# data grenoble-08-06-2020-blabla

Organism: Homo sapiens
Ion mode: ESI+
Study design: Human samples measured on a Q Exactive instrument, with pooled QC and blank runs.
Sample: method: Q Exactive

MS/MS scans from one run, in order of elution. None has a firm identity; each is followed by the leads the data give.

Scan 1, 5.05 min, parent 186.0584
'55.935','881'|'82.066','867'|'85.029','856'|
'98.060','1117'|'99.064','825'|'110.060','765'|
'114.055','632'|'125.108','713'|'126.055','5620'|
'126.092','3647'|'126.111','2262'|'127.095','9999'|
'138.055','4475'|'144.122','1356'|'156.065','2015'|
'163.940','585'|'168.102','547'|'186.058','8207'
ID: Precursor loses CH4S to 138.055. Low-mass fragments fit 138.055 C7H8NO2+, 126.092 C7H12NO+, 126.055 C6H8NO2+, 114.055 C5H8NO2+, 110.060 C6H8NO+, 98.060 C5H8NO+, 85.029 C4H5O2+. No formula scored well. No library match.

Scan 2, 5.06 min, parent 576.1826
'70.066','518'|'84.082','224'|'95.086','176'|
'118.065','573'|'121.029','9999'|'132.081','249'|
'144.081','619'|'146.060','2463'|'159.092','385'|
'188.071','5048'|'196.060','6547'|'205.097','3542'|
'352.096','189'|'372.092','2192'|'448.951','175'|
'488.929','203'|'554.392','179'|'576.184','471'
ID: Low-mass fragments fit 146.060 C9H8NO+, 144.081 C10H10N+, 118.065 C8H8N+, 70.066 C4H8N+. No formula scored well. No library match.

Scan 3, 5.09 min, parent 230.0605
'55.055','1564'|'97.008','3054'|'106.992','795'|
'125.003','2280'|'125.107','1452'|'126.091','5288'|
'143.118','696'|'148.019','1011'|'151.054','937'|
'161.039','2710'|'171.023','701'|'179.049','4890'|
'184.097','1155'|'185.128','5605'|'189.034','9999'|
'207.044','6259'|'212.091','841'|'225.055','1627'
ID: Low-mass fragments fit 126.091 C7H12NO+. No formula scored well. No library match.

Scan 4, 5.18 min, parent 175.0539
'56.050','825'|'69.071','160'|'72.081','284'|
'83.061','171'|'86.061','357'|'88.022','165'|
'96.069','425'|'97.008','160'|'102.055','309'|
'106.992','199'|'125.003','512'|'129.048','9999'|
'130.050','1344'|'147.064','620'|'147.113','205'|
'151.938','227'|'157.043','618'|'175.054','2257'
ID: Best ion formula, uncertain: C6H11N2O2S+. Likely class: Carboxylic acids and derivatives. Estimated probability 0.68.
Chance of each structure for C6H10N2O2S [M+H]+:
2-(3-methyl-2-sulfanylideneimidazolidin-1-yl)acetic acid, CN1CCN(CC(=O)O)C1=S 0.27
something else 0.73
Assigned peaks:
m/z 56.050 C3H6N+
m/z 129.048 C5H9N2S+
m/z 157.043 C6H9N2OS+
m/z 175.054 precursor

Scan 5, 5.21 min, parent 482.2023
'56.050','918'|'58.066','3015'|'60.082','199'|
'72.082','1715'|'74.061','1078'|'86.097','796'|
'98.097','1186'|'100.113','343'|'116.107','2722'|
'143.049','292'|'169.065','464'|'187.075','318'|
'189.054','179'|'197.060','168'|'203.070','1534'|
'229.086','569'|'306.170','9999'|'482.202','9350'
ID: Low-mass fragments fit 116.107 C6H14NO+, 98.097 C6H12N+, 86.097 C5H12N+, 74.061 C3H8NO+, 72.082 C4H10N+. No formula scored well. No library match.

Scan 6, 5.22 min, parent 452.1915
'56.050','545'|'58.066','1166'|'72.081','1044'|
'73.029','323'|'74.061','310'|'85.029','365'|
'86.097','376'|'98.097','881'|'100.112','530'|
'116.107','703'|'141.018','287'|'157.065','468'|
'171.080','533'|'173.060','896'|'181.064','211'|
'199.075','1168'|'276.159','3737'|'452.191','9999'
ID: Ion formula C22H30NO9+; adduct and structure open. Likely class: Organooxygen compounds. Estimated probability 0.99.
Assigned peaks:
m/z 56.050 C3H6N+
m/z 58.066 C3H8N+
m/z 72.081 C4H10N+
m/z 73.029 C3H5O2+
m/z 74.061 C3H8NO+
m/z 85.029 C4H5O2+
m/z 86.097 C5H12N+
m/z 98.097 C6H12N+
m/z 100.112 C6H14N+
m/z 116.107 C6H14NO+
m/z 141.018 C6H5O4+
m/z 157.065 C11H9O+
m/z 171.080 C12H11O+
m/z 173.060 C11H9O2+
m/z 199.075 C13H11O2+
m/z 452.191 precursor

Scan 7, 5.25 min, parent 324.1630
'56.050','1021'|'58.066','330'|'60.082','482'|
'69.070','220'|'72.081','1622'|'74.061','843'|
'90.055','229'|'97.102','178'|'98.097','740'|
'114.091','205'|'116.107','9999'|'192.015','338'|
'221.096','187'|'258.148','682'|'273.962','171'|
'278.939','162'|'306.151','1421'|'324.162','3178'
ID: Candidate ion formulas, none certain: C17H26NO3S+ (score 0.84, explains 66%). Top candidate: [M+H]+ of C17H25NO3S. Under C17H26NO3S+: assigned ions: 116.107 C6H14NO+, 98.097 C6H12N+, 74.061 C3H8NO+, 72.081 C4H10N+, 60.082 C3H10N+, 56.050 C3H6N+. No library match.

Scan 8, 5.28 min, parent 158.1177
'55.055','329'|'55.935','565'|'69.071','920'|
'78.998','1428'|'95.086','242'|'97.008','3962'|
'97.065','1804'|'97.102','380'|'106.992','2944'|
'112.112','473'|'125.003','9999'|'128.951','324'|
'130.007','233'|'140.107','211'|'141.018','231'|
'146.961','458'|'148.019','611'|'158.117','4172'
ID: Ion formula C8H16NO2+; adduct and structure open. This scan alone may not settle the call. Much of the strong signal is not assigned to this ion.
